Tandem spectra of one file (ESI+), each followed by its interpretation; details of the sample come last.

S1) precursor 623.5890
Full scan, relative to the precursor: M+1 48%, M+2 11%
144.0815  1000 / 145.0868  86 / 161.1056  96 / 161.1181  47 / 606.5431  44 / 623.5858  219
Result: Low-mass fragments fit 144.0815 C10H10N+. Formula candidates: C42H75N2O+ 0.12. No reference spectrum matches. Eluted at 6.4 min. Energy setting: 20.

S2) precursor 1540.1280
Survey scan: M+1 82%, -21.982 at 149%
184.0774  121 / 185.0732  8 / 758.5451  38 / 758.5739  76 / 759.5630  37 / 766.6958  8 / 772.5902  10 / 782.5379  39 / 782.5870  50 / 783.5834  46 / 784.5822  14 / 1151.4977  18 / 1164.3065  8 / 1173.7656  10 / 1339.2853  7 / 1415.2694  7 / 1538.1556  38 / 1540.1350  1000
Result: Best ion formula, uncertain: C86H161N2O16P2+. Another ion of the same compound would help confirm this. Eluted at 4.1 min. Energy setting: 20.

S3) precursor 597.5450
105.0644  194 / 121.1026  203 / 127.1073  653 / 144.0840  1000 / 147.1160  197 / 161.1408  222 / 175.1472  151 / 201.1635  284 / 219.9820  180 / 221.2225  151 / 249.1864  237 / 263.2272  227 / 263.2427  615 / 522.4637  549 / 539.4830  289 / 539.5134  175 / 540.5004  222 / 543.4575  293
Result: Low-mass fragments fit 161.1408 C6H17N4O+. No formula scored well. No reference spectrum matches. Eluted at 4.9 min. Energy setting: 20.

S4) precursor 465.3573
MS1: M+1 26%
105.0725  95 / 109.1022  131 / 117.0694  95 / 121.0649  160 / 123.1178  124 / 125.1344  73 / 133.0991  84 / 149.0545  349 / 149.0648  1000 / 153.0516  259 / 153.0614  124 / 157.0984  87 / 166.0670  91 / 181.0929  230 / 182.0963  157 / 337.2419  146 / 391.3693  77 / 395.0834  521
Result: Low-mass fragments fit 123.1178 C9H15+, 117.0694 C9H9+, 109.1022 C8H13+. No formula scored well. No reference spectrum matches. Eluted at 3.4 min. Energy setting: 20.

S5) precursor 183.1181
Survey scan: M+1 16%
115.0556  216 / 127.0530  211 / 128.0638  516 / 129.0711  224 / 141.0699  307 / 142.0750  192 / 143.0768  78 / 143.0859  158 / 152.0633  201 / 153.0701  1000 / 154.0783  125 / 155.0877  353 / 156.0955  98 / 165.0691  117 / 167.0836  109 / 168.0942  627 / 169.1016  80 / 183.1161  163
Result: Precursor loses C2H4 to 155.0877, C5H8 to 115.0556. Low-mass fragments fit 169.1016 C13H13+, 143.0859 C11H11+, 141.0699 C11H9+. No formula scored well. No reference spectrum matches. Eluted at 0.3 min. Energy setting: 20.

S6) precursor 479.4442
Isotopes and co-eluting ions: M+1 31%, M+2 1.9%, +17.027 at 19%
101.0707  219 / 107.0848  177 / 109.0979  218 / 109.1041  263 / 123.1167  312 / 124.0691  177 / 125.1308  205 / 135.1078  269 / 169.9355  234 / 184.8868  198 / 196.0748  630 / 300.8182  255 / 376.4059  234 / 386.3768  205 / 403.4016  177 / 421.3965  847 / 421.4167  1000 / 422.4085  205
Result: Low-mass fragments fit 123.1167 C9H15+, 101.0707 C4H9N2O+. No formula scored well. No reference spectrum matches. Eluted at 5.6 min. Energy setting: 20.

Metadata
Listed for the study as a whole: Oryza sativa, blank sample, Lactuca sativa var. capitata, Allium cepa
Instrument: Waters Xevo G2 Q-Tof
Sample: organism: Arctium lappa; cultivar: Ooura futogobou; tissue: leaf, stem
Data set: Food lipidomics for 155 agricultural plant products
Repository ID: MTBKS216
